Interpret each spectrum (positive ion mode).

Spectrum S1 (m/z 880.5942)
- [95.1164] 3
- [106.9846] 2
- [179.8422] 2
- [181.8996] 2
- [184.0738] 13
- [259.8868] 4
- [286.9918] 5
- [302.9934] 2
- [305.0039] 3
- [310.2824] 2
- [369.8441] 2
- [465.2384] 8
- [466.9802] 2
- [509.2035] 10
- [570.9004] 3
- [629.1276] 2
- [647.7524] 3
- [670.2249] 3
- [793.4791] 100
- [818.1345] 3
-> Tentative composition C45H87NO13P+. A better scan would help confirm this. Observed at 1019 s.

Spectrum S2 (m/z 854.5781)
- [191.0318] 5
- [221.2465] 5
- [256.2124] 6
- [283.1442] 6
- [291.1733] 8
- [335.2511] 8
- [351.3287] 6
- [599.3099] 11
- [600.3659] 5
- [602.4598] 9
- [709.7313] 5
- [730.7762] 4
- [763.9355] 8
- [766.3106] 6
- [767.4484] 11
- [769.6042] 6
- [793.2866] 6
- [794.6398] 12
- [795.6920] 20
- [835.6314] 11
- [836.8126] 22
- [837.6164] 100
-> Tentative composition C43H85NO13P+. A better scan would help confirm this. Some main peaks are unassigned, so the spectrum may be mixed. Observed at 1023 s.

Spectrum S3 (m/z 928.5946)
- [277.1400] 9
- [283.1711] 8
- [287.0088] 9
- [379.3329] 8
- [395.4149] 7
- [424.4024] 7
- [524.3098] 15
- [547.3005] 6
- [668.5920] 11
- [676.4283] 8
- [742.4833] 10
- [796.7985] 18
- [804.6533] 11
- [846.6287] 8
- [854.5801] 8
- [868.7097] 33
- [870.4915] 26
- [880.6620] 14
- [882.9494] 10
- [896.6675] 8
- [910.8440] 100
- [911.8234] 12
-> Tentative composition C49H87NO13P+. A better scan would help confirm this. Some main peaks are unassigned, so the spectrum may be mixed. Observed at 1012 s.

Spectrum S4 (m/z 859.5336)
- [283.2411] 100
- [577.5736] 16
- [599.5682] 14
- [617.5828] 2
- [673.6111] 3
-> Tentative composition C43H81NaO13P+. A better scan would help confirm this. Observed at 1016 s.

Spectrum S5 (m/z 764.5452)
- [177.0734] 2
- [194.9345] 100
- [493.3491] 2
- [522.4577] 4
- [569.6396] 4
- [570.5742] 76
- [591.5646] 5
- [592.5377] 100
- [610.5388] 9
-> Tentative composition C40H79NO10P+. A better scan would help confirm this. Observed at 974 s.

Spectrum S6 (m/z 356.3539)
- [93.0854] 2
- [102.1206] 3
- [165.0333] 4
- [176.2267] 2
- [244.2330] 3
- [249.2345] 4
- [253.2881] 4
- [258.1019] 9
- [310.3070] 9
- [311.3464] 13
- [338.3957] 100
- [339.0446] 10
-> Tentative composition C22H46NO2+. Some main peaks are unassigned, so the spectrum may be mixed. Observed at 995 s.

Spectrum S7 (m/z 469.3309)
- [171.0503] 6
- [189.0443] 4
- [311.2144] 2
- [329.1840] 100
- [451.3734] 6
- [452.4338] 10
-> Tentative composition C28H46NaO4+. A better scan would help confirm this. Some main peaks are unassigned, so the spectrum may be mixed. Observed at 982 s.

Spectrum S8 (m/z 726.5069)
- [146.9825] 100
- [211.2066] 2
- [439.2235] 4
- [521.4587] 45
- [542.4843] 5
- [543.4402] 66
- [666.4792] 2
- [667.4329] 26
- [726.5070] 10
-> Likely formula C38H74NO8P ([M+Na]+, ion C38H74NNaO8P+). Observed at 990 s.

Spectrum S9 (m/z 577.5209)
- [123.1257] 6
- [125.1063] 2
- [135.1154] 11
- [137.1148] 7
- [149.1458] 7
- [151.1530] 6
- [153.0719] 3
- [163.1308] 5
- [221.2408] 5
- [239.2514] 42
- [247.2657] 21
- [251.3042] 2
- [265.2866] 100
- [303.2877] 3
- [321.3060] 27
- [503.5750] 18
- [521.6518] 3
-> Tentative composition C37H69O4+. Observed at 1009 s.

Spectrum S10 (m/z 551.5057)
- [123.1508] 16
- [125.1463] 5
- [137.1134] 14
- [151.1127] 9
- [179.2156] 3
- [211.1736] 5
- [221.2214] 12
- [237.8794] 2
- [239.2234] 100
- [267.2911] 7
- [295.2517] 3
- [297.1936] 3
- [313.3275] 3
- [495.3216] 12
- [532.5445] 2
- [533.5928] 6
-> Ion formula C35H67O4+; adduct and structure open. A better scan would help confirm this. Some main peaks are unassigned, so the spectrum may be mixed. Observed at 999 s.

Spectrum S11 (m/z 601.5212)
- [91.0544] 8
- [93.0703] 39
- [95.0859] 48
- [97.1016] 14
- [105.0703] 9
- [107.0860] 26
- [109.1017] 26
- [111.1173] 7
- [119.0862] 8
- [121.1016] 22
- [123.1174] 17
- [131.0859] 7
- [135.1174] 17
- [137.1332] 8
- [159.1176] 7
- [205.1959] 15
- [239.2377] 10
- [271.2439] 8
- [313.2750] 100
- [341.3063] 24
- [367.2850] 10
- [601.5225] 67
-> Tentative composition C39H69O4+. Observed at 1003 s.

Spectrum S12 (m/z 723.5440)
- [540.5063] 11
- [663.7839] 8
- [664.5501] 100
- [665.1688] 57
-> Ion formula C39H77N2NaO6P+; adduct and structure open. A better scan would help confirm this. Observed at 988 s.

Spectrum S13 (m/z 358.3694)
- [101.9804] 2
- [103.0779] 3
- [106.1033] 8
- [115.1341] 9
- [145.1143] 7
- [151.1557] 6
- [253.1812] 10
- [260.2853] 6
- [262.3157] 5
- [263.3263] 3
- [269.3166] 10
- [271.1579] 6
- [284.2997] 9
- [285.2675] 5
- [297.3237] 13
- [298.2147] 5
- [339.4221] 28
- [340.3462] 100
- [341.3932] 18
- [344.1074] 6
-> Tentative composition C22H48NO2+. Observed at 996 s.

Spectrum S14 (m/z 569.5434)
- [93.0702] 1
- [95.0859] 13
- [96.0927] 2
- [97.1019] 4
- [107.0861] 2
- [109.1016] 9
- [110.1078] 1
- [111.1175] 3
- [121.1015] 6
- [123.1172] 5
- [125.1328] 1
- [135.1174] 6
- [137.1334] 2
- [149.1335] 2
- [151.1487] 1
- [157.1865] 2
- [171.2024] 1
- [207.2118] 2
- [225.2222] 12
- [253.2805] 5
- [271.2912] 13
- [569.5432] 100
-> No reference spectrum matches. Formula: undetermined. Low-mass fragments fit 149.1335 C11H17+, 135.1174 C10H15+, 123.1172 C9H15+, 121.1015 C9H13+, 111.1175 C8H15+, 109.1016 C8H13+, 97.1019 C7H13+, 95.0859 C7H11+. Observed at 979 s.

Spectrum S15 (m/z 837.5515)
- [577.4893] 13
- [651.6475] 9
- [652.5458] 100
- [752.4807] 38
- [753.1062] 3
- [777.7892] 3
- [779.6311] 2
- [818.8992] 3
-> A weak lead: PS 40:6, C46H78NO10P, [M+H]+. What was isolated is the M+1 isotope of that ion. Observed at 1010 s.

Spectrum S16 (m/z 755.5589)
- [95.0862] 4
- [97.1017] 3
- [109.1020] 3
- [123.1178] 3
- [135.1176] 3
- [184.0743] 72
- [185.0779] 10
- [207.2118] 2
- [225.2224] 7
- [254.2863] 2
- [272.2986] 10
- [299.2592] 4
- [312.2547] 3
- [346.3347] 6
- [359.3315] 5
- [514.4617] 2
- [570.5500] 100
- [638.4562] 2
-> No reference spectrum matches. Candidate ion formulas, none certain: C45H75N2O7+ (score 0.11, explains 91%). Observed at 965 s.

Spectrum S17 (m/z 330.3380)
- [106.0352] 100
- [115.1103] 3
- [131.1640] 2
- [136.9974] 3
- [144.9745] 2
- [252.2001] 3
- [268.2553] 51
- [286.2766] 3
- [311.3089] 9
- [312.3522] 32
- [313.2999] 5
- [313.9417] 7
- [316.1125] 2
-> Tentative composition C20H44NO2+. Some main peaks are unassigned, so the spectrum may be mixed. Observed at 993 s.

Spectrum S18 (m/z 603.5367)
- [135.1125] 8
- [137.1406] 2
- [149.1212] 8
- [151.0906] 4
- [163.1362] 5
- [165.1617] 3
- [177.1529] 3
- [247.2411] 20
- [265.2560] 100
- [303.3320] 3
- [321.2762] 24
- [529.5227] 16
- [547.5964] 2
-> Ion formula C39H71O4+; adduct and structure open. A better scan would help confirm this. Some main peaks are unassigned, so the spectrum may be mixed. Observed at 1023 s.

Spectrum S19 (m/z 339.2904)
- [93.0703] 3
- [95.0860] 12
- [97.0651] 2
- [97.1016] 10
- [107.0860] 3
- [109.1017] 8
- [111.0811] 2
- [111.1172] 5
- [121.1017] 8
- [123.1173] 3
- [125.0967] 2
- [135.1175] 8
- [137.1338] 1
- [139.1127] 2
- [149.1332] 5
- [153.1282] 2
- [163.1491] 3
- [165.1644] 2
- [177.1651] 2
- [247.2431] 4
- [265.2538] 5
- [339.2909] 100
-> Fragment formulas: 97.1016 C7H13+, 95.0860 C7H11+. Likely formula C21H40O4 ([M+H-H2O]+, ion C21H39O3+). Observed at 970 s.

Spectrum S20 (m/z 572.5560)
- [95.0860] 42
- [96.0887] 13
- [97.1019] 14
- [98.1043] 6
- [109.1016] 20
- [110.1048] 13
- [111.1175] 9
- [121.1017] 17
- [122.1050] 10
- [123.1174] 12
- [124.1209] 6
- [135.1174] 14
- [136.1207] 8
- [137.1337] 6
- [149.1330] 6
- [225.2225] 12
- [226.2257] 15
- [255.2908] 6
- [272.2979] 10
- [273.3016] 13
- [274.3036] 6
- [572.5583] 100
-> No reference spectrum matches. Formula: undetermined. Low-mass fragments fit 149.1330 C11H17+, 135.1174 C10H15+, 123.1174 C9H15+, 121.1017 C9H13+, 111.1175 C8H15+, 109.1016 C8H13+, 97.1019 C7H13+, 95.0860 C7H11+. Observed at 973 s.

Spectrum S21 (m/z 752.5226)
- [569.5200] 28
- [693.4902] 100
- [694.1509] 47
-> Likely formula C40H76NO8P ([M+Na]+, ion C40H76NNaO8P+). A better scan would help confirm this. Observed at 1002 s.

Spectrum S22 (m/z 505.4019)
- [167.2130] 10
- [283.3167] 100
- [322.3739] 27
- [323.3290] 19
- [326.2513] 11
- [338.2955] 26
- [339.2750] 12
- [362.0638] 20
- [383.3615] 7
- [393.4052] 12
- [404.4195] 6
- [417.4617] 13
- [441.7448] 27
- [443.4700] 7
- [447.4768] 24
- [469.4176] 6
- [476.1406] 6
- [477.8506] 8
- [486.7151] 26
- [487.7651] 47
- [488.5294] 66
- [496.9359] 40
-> Tentative composition C30H53N2O4+. A better scan would help confirm this. Some main peaks are unassigned, so the spectrum may be mixed. Observed at 980 s.

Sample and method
Organism or sample type: Homo sapiens
MS platform: LTQ Orbitrap Velos
Time: 48 h
Material: cells
Strain: HEK293T
Title: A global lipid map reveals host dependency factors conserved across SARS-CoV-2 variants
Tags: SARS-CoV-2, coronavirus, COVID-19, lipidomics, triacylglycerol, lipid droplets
